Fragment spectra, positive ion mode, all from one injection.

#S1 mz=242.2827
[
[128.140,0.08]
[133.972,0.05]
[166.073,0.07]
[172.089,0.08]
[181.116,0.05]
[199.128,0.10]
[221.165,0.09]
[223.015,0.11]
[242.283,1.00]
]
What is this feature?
Ion formula probably C16H36N+. A better scan would help confirm this. Eluted at 5.2 min.

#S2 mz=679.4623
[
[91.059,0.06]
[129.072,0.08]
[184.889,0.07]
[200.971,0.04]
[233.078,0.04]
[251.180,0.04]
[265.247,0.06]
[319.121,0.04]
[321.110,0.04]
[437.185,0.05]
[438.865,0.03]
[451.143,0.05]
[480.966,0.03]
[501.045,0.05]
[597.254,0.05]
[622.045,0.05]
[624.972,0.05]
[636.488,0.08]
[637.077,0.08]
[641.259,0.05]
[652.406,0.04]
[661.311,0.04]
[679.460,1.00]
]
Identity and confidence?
Ion formula probably C33H68NaO12+. This ion alone may not settle the call. Eluted at 5.2 min.

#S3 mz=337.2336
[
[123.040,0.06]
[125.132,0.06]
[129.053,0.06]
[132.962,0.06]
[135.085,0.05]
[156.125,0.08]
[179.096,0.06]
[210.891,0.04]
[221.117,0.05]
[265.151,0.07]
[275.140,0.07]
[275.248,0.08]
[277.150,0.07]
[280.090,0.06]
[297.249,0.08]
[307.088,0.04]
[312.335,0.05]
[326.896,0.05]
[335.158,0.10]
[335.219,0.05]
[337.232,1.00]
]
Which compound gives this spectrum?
Ion formula probably C18H34NaO4+. A better scan would help confirm this. Eluted at 5.5 min.

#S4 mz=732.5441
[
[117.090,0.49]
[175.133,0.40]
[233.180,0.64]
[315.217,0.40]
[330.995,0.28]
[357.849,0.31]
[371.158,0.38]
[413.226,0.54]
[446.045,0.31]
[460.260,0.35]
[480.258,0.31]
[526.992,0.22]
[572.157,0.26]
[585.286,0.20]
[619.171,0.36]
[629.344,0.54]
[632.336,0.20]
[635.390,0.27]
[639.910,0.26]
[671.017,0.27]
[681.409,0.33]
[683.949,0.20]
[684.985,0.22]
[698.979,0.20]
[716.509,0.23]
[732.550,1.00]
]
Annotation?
Ion formula probably C36H78NO13+. A better scan would help confirm this. Much of the strong signal is not assigned to this ion. Eluted at 5.5 min.

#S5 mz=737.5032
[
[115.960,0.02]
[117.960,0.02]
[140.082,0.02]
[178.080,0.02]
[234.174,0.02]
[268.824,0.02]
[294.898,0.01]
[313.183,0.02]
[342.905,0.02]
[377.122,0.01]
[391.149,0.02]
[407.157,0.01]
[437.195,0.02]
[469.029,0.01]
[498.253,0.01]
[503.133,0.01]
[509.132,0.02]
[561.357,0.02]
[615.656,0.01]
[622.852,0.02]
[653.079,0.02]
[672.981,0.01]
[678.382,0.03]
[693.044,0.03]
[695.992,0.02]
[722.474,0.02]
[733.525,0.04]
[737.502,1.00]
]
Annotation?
Ion formula probably C36H74NaO13+. This ion alone may not settle the call. Eluted at 5.5 min.

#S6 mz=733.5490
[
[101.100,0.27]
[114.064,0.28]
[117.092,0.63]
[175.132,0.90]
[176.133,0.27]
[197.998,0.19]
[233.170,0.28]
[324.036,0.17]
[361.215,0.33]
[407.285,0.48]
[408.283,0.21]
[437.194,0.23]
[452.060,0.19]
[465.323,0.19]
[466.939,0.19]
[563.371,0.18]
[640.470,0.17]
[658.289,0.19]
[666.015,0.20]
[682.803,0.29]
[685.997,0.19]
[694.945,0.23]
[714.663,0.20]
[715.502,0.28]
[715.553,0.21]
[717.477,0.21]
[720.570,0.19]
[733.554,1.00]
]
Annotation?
Ion formula probably C36H78NO13+. The selected precursor is its M+1 isotope peak. Eluted at 5.6 min.

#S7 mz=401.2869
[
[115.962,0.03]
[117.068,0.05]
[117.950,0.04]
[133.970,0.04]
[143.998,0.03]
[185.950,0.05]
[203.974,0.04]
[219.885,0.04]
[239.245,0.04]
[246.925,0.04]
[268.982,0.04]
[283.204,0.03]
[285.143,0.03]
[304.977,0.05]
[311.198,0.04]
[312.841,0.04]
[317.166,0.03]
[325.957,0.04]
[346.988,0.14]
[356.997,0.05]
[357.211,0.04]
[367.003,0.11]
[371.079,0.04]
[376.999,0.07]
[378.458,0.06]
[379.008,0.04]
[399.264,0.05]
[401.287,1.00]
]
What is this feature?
Composition C20H42NaO6+; not identified further. This ion alone may not settle the call. Eluted at 5.7 min.

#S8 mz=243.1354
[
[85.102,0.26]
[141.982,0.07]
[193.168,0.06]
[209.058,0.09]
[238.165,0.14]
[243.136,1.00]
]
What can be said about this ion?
Ion formula probably C14H20NaO2+. Eluted at 5.7 min.

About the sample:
Source: Homo sapiens
Acquired on: maXis
Study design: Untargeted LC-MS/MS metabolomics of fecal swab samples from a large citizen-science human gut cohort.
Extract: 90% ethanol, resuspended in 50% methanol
Material: feces
Data set: AmericanGut3K dataset
Keywords: Fecal
Accession: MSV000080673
